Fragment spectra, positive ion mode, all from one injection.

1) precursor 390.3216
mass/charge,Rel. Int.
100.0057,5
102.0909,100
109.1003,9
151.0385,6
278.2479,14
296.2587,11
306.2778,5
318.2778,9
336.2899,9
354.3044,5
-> C21H44NO5+; most likely C21H43NO5 as [M+H]+. No structure assigned. Retention time: 10.0 min.
Assigned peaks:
102.0909 C5H12NO+
109.1003 C8H13+
306.2778 C20H36NO+ loss of CH8O4
318.2778 C21H36NO+ loss of H8O4

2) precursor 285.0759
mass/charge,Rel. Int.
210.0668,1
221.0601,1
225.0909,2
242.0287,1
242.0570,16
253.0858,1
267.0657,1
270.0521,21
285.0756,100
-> [M+H]+ of C16H12O5; a weak lead is Acacetin, COc1ccc(-c2cc(=O)c3c(O)cc(O)cc3o2)cc1 or something close to it. Retention time: 9.6 min.
Possible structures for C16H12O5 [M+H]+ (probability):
Acacetin, COc1ccc(-c2cc(=O)c3c(O)cc(O)cc3o2)cc1 21%
Genkwanin, COc1cc(O)c2c(=O)cc(-c3ccc(O)cc3)oc2c1 8%
none of these 71%
Assigned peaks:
242.0570 C14H10O4+•
270.0521 C15H10O5+•
285.0756 precursor

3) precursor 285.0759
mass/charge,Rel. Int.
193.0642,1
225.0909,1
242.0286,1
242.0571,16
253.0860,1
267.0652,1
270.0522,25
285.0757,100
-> [M+H]+ of C16H12O5; a weak lead is Acacetin, COc1ccc(-c2cc(=O)c3c(O)cc(O)cc3o2)cc1 or something close to it. Retention time: 10.0 min.
Possible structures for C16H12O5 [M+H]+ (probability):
Acacetin, COc1ccc(-c2cc(=O)c3c(O)cc(O)cc3o2)cc1 21%
Genkwanin, COc1cc(O)c2c(=O)cc(-c3ccc(O)cc3)oc2c1 8%
none of these 71%
Assigned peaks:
242.0571 C14H10O4+•
270.0522 C15H10O5+•
285.0757 precursor

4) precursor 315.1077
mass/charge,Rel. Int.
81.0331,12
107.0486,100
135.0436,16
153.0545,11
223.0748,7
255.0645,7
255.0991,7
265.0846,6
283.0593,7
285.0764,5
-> Ranked ion formulas (unconfirmed): C14H19O8+ 0.70. The first would be C14H18O8 as [M+H]+. If C14H19O8+: fragment formulas: 153.0545 C8H9O3+, 135.0436 C8H7O2+, 107.0486 C7H7O+, 81.0331 C5H5O+. Losses from the precursor: C6H10O5 to 153.0545, C6H12O6 to 135.0436. Retention time: 9.8 min.

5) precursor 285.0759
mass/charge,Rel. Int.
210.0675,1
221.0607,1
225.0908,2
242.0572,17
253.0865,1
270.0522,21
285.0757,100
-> [M+H]+ of C16H12O5; a weak lead is Acacetin, COc1ccc(-c2cc(=O)c3c(O)cc(O)cc3o2)cc1 or something close to it. Retention time: 10.2 min.
Possible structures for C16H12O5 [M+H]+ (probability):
Acacetin, COc1ccc(-c2cc(=O)c3c(O)cc(O)cc3o2)cc1 21%
Genkwanin, COc1cc(O)c2c(=O)cc(-c3ccc(O)cc3)oc2c1 8%
none of these 71%
Assigned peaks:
242.0572 C14H10O4+•
270.0522 C15H10O5+•
285.0757 precursor

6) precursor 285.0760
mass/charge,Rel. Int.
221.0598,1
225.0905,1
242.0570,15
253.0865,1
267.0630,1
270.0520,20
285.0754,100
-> [M+H]+ of C16H12O5; a weak lead is Acacetin, COc1ccc(-c2cc(=O)c3c(O)cc(O)cc3o2)cc1 or something close to it. Retention time: 10.3 min.
Possible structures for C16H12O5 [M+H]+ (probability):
Acacetin, COc1ccc(-c2cc(=O)c3c(O)cc(O)cc3o2)cc1 21%
Genkwanin, COc1cc(O)c2c(=O)cc(-c3ccc(O)cc3)oc2c1 8%
none of these 71%
Assigned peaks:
221.0598 C15H9O2+ loss of CH2O2 + H2O
242.0570 C14H10O4+•
270.0520 C15H10O5+•
285.0754 precursor

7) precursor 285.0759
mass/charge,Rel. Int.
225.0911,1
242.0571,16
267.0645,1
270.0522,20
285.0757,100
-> [M+H]+ of C16H12O5; a weak lead is Acacetin, COc1ccc(-c2cc(=O)c3c(O)cc(O)cc3o2)cc1 or something close to it. Retention time: 10.3 min.
Possible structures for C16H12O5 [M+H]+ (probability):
Acacetin, COc1ccc(-c2cc(=O)c3c(O)cc(O)cc3o2)cc1 21%
Genkwanin, COc1cc(O)c2c(=O)cc(-c3ccc(O)cc3)oc2c1 8%
none of these 71%
Assigned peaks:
242.0571 C14H10O4+•
270.0522 C15H10O5+•
285.0757 precursor

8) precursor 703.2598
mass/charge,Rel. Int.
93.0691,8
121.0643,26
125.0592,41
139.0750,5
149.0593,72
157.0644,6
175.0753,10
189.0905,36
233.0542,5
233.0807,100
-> By mass alone: 125.0592 C7H9O2+, 121.0643 C8H9O+, 93.0691 C7H9+. Retention time: 10.6 min.

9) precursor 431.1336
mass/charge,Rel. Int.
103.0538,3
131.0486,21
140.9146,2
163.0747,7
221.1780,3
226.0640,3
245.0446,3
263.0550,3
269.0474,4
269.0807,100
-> [M+H]+ of C22H22O9; a weak lead is Ononin, COc1ccc(-c2coc3cc(OC4OC(CO)C(O)C(O)C4O)ccc3c2=O)cc1 or something close to it. Retention time: 9.7 min.
Possible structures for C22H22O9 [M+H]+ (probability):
Ononin, COc1ccc(-c2coc3cc(OC4OC(CO)C(O)C(O)C4O)ccc3c2=O)cc1 17%
none of these 83%
Assigned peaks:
131.0486 C9H7O+
163.0747 C10H11O2+
269.0807 C16H13O4+

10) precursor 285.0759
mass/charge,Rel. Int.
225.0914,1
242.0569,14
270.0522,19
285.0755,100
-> [M+H]+ of C16H12O5; a weak lead is Acacetin, COc1ccc(-c2cc(=O)c3c(O)cc(O)cc3o2)cc1 or something close to it. Retention time: 10.8 min.
Possible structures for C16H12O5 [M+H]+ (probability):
Acacetin, COc1ccc(-c2cc(=O)c3c(O)cc(O)cc3o2)cc1 21%
Genkwanin, COc1cc(O)c2c(=O)cc(-c3ccc(O)cc3)oc2c1 8%
none of these 71%
Assigned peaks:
242.0569 C14H10O4+•
270.0522 C15H10O5+•
285.0755 precursor

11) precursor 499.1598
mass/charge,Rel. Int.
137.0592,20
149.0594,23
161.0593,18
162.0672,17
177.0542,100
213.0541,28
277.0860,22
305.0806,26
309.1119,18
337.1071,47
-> Ion formula probably C26H27O10+. Retention time: 9.7 min.
Assigned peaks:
137.0592 C8H9O2+
149.0594 C9H9O2+
161.0593 C10H9O2+
162.0672 C10H10O2+•
177.0542 C10H9O3+
213.0541 C13H9O3+
305.0806 C19H13O4+
309.1119 C19H17O4+

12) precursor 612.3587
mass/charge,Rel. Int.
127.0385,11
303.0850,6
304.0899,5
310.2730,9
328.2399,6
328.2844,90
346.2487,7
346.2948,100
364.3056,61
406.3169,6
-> C28H54NO13+; most likely C28H53NO13 as [M+H]+. No structure assigned. Retention time: 9.9 min.
Assigned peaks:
127.0385 C6H7O3+
303.0850 C16H15O6+
310.2730 C19H36NO2+
328.2844 C19H38NO3+
346.2948 C19H40NO4+

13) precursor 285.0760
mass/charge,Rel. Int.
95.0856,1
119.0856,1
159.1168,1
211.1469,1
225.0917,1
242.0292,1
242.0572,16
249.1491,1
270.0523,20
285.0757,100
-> [M+H]+ of C16H12O5; a weak lead is Acacetin, COc1ccc(-c2cc(=O)c3c(O)cc(O)cc3o2)cc1 or something close to it. Retention time: 10.7 min.
Possible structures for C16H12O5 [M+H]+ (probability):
Acacetin, COc1ccc(-c2cc(=O)c3c(O)cc(O)cc3o2)cc1 21%
Genkwanin, COc1cc(O)c2c(=O)cc(-c3ccc(O)cc3)oc2c1 8%
none of these 71%
Assigned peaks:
242.0572 C14H10O4+•
270.0523 C15H10O5+•
285.0757 precursor

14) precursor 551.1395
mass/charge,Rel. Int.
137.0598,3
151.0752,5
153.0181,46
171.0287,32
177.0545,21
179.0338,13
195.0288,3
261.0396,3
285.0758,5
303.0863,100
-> C25H27O14+; most likely C25H26O14 as [M+H]+. No structure assigned. Likely class: Flavonoids. Retention time: 10.4 min.
Possible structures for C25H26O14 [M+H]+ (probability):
COc1ccc(C2CC(=O)c3c(O)cc(OC4OC(COC(=O)CC(=O)O)C(O)C(O)C4O)cc3O2)cc1O (in silico) 19%
none of these 81%
Assigned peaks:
151.0752 C9H11O2+
153.0181 C7H5O4+
171.0287 C7H7O5+
177.0545 C10H9O3+
179.0338 C9H7O4+

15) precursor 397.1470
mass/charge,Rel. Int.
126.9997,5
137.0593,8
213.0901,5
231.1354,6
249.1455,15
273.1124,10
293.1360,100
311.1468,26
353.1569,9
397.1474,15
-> The ion is C17H26NaO9+. May be an in-source fragment. Retention time: 10.2 min.

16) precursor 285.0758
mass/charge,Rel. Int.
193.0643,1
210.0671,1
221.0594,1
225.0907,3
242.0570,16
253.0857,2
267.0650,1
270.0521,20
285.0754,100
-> [M+H]+ of C16H12O5; a weak lead is Acacetin, COc1ccc(-c2cc(=O)c3c(O)cc(O)cc3o2)cc1 or something close to it. Retention time: 9.7 min.
Possible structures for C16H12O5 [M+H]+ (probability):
Acacetin, COc1ccc(-c2cc(=O)c3c(O)cc(O)cc3o2)cc1 21%
Genkwanin, COc1cc(O)c2c(=O)cc(-c3ccc(O)cc3)oc2c1 8%
none of these 71%
Assigned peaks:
221.0594 C15H9O2+ loss of CH2O2 + H2O
242.0570 C14H10O4+•
270.0521 C15H10O5+•
285.0754 precursor

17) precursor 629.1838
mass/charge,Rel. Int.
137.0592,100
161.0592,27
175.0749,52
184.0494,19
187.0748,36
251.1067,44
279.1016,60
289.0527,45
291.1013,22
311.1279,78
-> C29H34NaO14+; most likely C29H34O14 as [M+Na]+. No structure assigned. Likely class: 2-arylbenzofuran flavonoids. Retention time: 10.0 min.
Possible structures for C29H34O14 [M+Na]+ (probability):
COc1cc(C2Oc3c(OC)cc(C=CCOC4OC(COC(=O)CC(=O)O)C(O)C(O)C4O)cc3C2CO)ccc1O (in silico) 14%
none of these 86%
Assigned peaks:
137.0592 C8H9O2+
161.0592 C10H9O2+
175.0749 C11H11O2+
184.0494 C10H9NaO2+•
187.0748 C12H11O2+
251.1067 C17H15O2+
289.0527 C9H14NaO9+
291.1013 C19H15O3+

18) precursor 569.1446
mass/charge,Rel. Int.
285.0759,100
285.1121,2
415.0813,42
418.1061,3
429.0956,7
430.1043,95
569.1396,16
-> Ion formula probably C32H25O10+. Retention time: 10.7 min.

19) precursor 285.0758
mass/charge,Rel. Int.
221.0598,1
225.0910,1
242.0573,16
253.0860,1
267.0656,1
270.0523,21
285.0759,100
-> The ion is C16H13O5+. Retention time: 9.5 min.

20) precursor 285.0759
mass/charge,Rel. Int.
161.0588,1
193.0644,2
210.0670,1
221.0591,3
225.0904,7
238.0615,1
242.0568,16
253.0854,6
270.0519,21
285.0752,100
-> [M+H]+ of C16H12O5; a weak lead is Acacetin, COc1ccc(-c2cc(=O)c3c(O)cc(O)cc3o2)cc1 or something close to it. Retention time: 9.8 min.
Possible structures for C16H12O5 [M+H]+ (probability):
Acacetin, COc1ccc(-c2cc(=O)c3c(O)cc(O)cc3o2)cc1 20%
Genkwanin, COc1cc(O)c2c(=O)cc(-c3ccc(O)cc3)oc2c1 8%
none of these 72%
Assigned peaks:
161.0588 C10H9O2+
193.0644 C14H9O+ loss of C2H4O4
221.0591 C15H9O2+ loss of CH2O2 + H2O
242.0568 C14H10O4+•
270.0519 C15H10O5+•
285.0752 precursor

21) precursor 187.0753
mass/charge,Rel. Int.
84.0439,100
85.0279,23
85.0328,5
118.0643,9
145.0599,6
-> The ion is C12H11O2+. A better scan would help confirm this. Some main peaks are unassigned, so the spectrum may be mixed. Retention time: 9.9 min.

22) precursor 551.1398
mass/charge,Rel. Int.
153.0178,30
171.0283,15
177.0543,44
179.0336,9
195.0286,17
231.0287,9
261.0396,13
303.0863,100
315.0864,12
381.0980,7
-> C25H27O14+; most likely C25H26O14 as [M+H]+. No structure assigned. Retention time: 10.6 min.

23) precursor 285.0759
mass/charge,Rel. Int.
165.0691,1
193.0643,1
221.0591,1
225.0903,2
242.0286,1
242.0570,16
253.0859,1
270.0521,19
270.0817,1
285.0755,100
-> [M+H]+ of C16H12O5; a weak lead is Acacetin, COc1ccc(-c2cc(=O)c3c(O)cc(O)cc3o2)cc1 or something close to it. Retention time: 10.1 min.
Possible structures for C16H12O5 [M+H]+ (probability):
Acacetin, COc1ccc(-c2cc(=O)c3c(O)cc(O)cc3o2)cc1 21%
Genkwanin, COc1cc(O)c2c(=O)cc(-c3ccc(O)cc3)oc2c1 8%
none of these 71%
Assigned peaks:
193.0643 C14H9O+ loss of C2H4O4
221.0591 C15H9O2+ loss of CH2O2 + H2O
242.0570 C14H10O4+•
270.0521 C15H10O5+•
285.0755 precursor

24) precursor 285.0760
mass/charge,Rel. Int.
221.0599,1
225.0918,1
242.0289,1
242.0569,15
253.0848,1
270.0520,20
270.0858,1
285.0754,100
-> [M+H]+ of C16H12O5; a weak lead is Acacetin, COc1ccc(-c2cc(=O)c3c(O)cc(O)cc3o2)cc1 or something close to it. Retention time: 10.6 min.
Possible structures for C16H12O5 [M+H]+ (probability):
Acacetin, COc1ccc(-c2cc(=O)c3c(O)cc(O)cc3o2)cc1 21%
Genkwanin, COc1cc(O)c2c(=O)cc(-c3ccc(O)cc3)oc2c1 8%
none of these 71%
Assigned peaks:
242.0569 C14H10O4+•
270.0520 C15H10O5+•
285.0754 precursor

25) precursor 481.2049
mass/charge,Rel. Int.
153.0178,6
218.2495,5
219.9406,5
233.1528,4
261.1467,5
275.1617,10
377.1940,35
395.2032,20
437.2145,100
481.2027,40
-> C22H34NaO10+; most likely C22H34O10 as [M+Na]+. No structure assigned. Retention time: 10.2 min.

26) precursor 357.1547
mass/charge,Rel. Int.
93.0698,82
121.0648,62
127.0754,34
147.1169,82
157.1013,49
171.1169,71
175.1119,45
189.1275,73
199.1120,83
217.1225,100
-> C17H25O8+; most likely C17H24O8 as [M+H]+. No structure assigned. Retention time: 10.5 min.
Assigned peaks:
93.0698 C7H9+
121.0648 C8H9O+
127.0754 C7H11O2+
147.1169 C11H15+
157.1013 C12H13+
171.1169 C13H15+
175.1119 C12H15O+
189.1275 C13H17O+
199.1120 C14H15O+

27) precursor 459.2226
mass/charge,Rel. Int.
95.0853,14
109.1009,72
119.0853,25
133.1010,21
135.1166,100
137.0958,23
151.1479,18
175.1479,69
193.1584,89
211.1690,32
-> [M+H]+ of C22H34O10; a weak lead is CC1=CC(=O)CC(C)(C)C1CCC(C)OC1OC(COC(=O)CC(=O)O)C(O)C(O)C1O or something close to it. Likely class: Fatty Acyls. Retention time: 10.3 min.
Possible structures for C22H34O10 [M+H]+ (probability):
CC1=CC(=O)CC(C)(C)C1CCC(C)OC1OC(COC(=O)CC(=O)O)C(O)C(O)C1O 69%
none of these 31%
Assigned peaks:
95.0853 C7H11+
109.1009 C8H13+
119.0853 C9H11+
133.1010 C10H13+
135.1166 C10H15+
137.0958 C9H13O+
151.1479 C11H19+
175.1479 C13H19+
193.1584 C13H21O+
211.1690 C13H23O2+

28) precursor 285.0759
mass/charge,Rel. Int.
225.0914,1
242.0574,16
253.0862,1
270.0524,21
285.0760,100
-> The ion is C16H13O5+. Retention time: 9.6 min.

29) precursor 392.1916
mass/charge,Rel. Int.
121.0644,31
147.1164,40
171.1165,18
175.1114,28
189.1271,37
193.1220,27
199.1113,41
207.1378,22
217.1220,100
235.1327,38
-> Likely CC(CC=CCC(C)C(CC(=O)O)OC(=O)CC(=O)O)C(O)CC(=O)O or a close isomer (C17H26O9, [M+NH4]+). Retention time: 10.2 min.
Possible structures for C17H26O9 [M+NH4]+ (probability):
CC(CC=CCC(C)C(CC(=O)O)OC(=O)CC(=O)O)C(O)CC(=O)O 73%
none of these 27%
Assigned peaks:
121.0644 C8H9O+
147.1164 C11H15+
171.1165 C13H15+
175.1114 C12H15O+
189.1271 C13H17O+
193.1220 C12H17O2+
199.1113 C14H15O+
207.1378 C13H19O2+
217.1220 C14H17O2+
235.1327 C14H19O3+

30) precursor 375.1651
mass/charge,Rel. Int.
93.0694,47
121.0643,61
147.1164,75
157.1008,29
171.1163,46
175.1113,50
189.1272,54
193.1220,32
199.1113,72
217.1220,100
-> [M+H]+ of C17H26O9; a weak lead is CC(CC=CCC(C)C(CC(=O)O)OC(=O)CC(=O)O)C(O)CC(=O)O or something close to it. Retention time: 10.3 min.
Possible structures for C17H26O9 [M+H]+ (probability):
CC(CC=CCC(C)C(CC(=O)O)OC(=O)CC(=O)O)C(O)CC(=O)O 67%
CC(O)(O)C1CC(=O)C(CCCCCCC(=O)OCC(=O)O)C1C(=O)O 3%
none of these 30%
Assigned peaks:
93.0694 C7H9+
121.0643 C8H9O+
147.1164 C11H15+
157.1008 C12H13+
171.1163 C13H15+
175.1113 C12H15O+
189.1272 C13H17O+
193.1220 C12H17O2+
199.1113 C14H15O+
217.1220 C14H17O2+

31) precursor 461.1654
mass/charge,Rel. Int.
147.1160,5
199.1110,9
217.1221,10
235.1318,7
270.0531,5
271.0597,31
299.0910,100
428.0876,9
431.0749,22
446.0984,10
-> Ion formula probably C20H29O12+. Another ion of the same compound would help confirm this. Retention time: 10.6 min.
Assigned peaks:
147.1160 C11H15+
199.1110 C14H15O+
217.1221 C14H17O2+
235.1318 C14H19O3+
299.0910 C17H15O5+

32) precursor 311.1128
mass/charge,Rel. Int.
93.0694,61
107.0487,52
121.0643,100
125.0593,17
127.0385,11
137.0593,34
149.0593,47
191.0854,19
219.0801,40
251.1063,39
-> Ion formula probably C15H19O7+. Retention time: 9.8 min.
Assigned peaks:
93.0694 C7H9+
107.0487 C7H7O+
121.0643 C8H9O+
125.0593 C7H9O2+
127.0385 C6H7O3+
137.0593 C8H9O2+
149.0593 C9H9O2+

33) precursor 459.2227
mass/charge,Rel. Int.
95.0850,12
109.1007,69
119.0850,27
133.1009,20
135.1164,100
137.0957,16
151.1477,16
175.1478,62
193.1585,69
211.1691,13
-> [M+H]+ of C22H34O10; a weak lead is CC1=CC(=O)CC(C)(C)C1CCC(C)OC1OC(COC(=O)CC(=O)O)C(O)C(O)C1O or something close to it. Likely class: Fatty Acyls. Retention time: 10.2 min.
Possible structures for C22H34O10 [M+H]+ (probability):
CC1=CC(=O)CC(C)(C)C1CCC(C)OC1OC(COC(=O)CC(=O)O)C(O)C(O)C1O 69%
none of these 31%
Assigned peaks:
95.0850 C7H11+
109.1007 C8H13+
119.0850 C9H11+
133.1009 C10H13+
135.1164 C10H15+
137.0957 C9H13O+
151.1477 C11H19+
175.1478 C13H19+
193.1585 C13H21O+
211.1691 C13H23O2+

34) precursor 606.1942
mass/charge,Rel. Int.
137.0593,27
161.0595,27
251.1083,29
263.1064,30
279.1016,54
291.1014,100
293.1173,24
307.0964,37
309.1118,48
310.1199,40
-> By mass alone: 137.0593 C8H9O2+. Retention time: 9.9 min.

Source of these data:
Organism: Sorghum bicolor
Acquired on: Orbitrap Fusion
Study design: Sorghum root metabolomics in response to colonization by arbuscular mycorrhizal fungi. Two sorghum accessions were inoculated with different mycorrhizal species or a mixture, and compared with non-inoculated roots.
Sample: method: HSS T3 reversed-phase LC, positive ESI, Orbitrap Fusion; strain: accession PI29; material: root
Project: Sorghum Root Metabolomics
Repository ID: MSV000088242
